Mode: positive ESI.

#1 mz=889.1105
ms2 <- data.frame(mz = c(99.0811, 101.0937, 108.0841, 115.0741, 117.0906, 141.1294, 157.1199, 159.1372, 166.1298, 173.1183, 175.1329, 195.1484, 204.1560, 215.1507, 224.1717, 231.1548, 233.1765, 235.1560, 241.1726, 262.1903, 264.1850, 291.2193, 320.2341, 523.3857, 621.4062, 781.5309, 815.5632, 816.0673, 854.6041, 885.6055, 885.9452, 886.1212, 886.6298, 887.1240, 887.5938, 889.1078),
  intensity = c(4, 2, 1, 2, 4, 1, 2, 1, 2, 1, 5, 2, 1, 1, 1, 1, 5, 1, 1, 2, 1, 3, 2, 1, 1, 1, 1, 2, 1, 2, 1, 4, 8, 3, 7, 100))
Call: Fragments with one fitting formula: 173.1183 C9H17O3+, 99.0811 C6H11O+. No formula scored well. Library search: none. tR 8.5 min.

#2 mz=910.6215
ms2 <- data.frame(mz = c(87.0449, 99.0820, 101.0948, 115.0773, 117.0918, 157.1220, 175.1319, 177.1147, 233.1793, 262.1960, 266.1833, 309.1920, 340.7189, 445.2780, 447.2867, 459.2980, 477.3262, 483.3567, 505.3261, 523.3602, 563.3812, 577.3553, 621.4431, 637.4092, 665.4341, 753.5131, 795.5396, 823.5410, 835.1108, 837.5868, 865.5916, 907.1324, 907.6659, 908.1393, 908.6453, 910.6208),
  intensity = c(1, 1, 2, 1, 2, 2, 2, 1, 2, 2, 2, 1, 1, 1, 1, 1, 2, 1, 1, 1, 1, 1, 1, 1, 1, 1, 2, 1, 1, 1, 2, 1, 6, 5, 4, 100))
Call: Fragments with one fitting formula: 117.0918 C6H13O2+, 87.0449 C4H7O2+. No formula scored well. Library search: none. tR 8.5 min.

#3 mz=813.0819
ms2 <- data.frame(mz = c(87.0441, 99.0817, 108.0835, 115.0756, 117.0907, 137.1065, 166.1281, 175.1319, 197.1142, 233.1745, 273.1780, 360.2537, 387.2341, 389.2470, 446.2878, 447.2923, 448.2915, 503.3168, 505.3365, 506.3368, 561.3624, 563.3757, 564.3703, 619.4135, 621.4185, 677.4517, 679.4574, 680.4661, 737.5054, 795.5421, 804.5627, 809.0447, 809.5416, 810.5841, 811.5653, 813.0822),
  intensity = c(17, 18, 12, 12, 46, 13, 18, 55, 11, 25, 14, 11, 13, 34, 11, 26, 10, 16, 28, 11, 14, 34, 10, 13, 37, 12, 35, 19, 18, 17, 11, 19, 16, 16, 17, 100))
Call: Fragments with one fitting formula: 115.0756 C6H11O2+, 87.0441 C4H7O2+. No formula scored well. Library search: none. tR 8.5 min.

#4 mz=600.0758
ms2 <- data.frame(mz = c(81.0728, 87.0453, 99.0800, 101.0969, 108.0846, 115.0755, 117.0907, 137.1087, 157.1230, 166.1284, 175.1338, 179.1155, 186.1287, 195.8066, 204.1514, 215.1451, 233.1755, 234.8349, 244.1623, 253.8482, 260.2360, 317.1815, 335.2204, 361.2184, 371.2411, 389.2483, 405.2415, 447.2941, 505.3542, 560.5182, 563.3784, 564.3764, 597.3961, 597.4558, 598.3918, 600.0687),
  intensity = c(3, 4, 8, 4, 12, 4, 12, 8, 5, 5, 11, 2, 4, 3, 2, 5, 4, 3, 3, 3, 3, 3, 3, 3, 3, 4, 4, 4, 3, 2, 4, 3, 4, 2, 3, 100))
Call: Fragments with one fitting formula: 157.1230 C9H17O2+, 115.0755 C6H11O2+, 101.0969 C6H13O+. No formula scored well. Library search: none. tR 8.5 min.

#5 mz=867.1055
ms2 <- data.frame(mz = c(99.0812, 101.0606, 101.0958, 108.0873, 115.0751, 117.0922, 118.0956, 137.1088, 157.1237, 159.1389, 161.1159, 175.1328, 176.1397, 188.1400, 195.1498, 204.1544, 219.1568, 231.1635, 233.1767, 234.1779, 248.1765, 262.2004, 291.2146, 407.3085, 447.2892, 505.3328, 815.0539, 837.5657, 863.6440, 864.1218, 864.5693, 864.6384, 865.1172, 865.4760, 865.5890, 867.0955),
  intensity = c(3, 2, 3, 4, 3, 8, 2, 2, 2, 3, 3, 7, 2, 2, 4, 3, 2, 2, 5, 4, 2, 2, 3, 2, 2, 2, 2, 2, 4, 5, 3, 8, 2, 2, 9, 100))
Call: Fragments with one fitting formula: 159.1389 C9H19O2+, 99.0812 C6H11O+. No formula scored well. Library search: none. tR 8.5 min.

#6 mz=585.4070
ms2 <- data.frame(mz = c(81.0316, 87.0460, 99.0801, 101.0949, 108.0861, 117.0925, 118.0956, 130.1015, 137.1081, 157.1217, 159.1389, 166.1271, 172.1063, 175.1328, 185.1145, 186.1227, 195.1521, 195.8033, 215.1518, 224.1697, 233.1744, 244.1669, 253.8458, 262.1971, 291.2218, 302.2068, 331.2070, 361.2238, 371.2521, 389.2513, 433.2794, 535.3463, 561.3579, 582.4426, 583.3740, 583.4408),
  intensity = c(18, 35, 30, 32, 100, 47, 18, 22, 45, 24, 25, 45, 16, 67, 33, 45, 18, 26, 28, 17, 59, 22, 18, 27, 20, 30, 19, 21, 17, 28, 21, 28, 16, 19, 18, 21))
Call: Fragments with one fitting formula: 159.1389 C9H19O2+, 137.1081 C8H13N2+. No formula scored well. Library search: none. tR 8.5 min.

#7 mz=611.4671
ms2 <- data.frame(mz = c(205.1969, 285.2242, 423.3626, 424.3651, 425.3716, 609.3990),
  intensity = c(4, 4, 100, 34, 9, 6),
  label = c(NA, NA, "C30H47O+", NA, NA, NA))
Call: Likely formula C39H62O5 ([M+H]+, ion C39H63O5+). Likely class: Prenol lipids. This scan alone may not settle the call. Confidence 0.81. tR 8.6 min.

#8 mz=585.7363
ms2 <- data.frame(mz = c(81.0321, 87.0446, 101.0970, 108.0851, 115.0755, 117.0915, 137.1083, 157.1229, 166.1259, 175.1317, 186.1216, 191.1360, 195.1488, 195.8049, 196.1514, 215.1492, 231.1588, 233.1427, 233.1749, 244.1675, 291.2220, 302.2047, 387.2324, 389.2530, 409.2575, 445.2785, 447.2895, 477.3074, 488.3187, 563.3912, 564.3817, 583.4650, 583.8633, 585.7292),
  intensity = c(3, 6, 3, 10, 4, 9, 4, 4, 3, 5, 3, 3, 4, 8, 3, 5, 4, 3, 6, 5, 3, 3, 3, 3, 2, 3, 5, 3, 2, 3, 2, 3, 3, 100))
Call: Fragments with one fitting formula: 157.1229 C9H17O2+, 117.0915 C6H13O2+, 115.0755 C6H11O2+, 87.0446 C4H7O2+. No formula scored well. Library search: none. tR 8.6 min.

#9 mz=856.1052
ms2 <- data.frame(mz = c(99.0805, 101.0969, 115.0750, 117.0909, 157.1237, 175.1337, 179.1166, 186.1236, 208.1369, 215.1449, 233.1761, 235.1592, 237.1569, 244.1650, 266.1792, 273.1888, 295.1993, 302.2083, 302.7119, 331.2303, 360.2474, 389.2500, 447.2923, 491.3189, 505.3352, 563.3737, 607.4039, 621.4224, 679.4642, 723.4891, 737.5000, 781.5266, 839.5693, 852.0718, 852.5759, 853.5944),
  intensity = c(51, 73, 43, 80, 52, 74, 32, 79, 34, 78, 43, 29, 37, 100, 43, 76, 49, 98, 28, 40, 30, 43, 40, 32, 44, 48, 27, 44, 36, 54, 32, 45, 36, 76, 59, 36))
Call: Fragments with one fitting formula: 101.0969 C6H13O+, 99.0805 C6H11O+. No formula scored well. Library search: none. tR 8.6 min.

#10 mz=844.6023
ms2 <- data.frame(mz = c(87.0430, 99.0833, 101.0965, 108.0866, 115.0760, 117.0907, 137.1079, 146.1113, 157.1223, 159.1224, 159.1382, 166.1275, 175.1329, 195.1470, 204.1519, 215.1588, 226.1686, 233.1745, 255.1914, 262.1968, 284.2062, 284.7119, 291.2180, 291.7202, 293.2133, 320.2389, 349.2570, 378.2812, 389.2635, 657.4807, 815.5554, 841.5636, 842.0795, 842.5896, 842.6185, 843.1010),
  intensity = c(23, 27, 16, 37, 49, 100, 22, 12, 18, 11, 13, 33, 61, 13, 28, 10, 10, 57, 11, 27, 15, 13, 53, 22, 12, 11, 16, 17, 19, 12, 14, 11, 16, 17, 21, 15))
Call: Fragments with one fitting formula: 159.1382 C9H19O2+, 137.1079 C8H13N2+, 115.0760 C6H11O2+, 101.0965 C6H13O+. No formula scored well. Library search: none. tR 8.6 min.

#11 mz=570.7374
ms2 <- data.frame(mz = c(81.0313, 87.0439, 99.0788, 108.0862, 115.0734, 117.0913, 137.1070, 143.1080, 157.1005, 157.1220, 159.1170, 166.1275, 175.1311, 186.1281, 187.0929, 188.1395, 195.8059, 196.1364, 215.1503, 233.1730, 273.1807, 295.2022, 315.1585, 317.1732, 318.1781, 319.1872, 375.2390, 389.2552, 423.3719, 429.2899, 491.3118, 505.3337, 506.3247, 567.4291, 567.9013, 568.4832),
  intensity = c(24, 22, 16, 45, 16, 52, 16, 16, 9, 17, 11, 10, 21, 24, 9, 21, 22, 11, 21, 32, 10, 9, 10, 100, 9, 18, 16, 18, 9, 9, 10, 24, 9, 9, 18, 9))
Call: Fragments with one fitting formula: 159.1170 C12H15+, 137.1070 C8H13N2+, 117.0913 C6H13O2+, 87.0439 C4H7O2+. No formula scored well. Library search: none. tR 8.6 min.

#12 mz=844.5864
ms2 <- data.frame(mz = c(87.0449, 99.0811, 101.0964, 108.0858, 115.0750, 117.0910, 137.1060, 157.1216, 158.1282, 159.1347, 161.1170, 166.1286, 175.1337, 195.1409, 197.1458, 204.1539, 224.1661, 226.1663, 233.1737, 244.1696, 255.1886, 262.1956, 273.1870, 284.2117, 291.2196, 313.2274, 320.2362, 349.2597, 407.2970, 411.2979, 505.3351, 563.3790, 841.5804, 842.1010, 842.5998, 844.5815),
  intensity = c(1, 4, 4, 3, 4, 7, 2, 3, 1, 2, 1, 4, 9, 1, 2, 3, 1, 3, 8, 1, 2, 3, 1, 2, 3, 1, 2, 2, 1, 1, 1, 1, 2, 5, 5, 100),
  label = c("C4H7O2+", "C6H11O+", "C6H13O+", NA, "C6H11O2+", "C6H13O2+", NA, "C9H17O2+", NA, NA, "C8H17O3+", NA, "C9H19O3+", NA, NA, NA, NA, NA, NA, "C16H22NO+", NA, NA, NA, NA, "C18H29NO2+•", NA, NA, NA, "C28H39O2+", NA, NA, NA, NA, NA, NA, "C47H84NNaO8P+ (precursor)"))
Call: Tentative composition C47H84NNaO8P+. tR 8.6 min.

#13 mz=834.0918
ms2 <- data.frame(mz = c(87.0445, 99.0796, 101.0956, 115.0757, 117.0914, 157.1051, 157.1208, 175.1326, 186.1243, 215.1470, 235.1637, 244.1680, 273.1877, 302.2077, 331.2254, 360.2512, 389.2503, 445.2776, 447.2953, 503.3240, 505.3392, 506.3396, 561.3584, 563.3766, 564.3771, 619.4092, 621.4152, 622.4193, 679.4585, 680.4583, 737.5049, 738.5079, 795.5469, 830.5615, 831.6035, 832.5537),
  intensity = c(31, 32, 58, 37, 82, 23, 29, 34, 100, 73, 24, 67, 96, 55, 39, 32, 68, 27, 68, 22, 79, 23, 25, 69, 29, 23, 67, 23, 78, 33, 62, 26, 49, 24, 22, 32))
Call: Fragments with one fitting formula: 117.0914 C6H13O2+, 115.0757 C6H11O2+, 87.0445 C4H7O2+. No formula scored well. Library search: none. tR 8.6 min.

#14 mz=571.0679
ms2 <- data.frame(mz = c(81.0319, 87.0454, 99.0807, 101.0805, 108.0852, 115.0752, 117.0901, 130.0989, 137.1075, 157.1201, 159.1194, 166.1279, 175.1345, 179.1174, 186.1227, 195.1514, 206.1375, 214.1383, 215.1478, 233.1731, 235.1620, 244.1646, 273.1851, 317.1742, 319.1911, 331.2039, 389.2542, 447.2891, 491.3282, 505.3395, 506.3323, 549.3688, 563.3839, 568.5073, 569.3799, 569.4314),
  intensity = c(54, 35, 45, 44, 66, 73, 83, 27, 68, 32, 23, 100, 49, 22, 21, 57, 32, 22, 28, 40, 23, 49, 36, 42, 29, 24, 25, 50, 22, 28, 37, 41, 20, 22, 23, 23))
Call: Fragments with one fitting formula: 137.1075 C8H13N2+, 99.0807 C6H11O+. No formula scored well. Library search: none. tR 8.6 min.

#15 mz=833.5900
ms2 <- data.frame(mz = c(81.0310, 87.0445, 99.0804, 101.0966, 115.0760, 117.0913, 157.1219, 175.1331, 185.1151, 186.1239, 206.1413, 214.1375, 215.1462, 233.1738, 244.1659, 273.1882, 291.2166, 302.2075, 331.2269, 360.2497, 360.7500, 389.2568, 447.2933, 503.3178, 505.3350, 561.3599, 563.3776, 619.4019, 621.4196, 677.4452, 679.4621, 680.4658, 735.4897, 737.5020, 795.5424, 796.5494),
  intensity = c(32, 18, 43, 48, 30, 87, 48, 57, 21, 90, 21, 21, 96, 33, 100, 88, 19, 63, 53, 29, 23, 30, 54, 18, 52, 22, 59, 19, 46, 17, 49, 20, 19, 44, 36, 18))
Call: Fragments with one fitting formula: 117.0913 C6H13O2+, 115.0760 C6H11O2+, 101.0966 C6H13O+, 99.0804 C6H11O+, 87.0445 C4H7O2+. No formula scored well. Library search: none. tR 8.6 min.
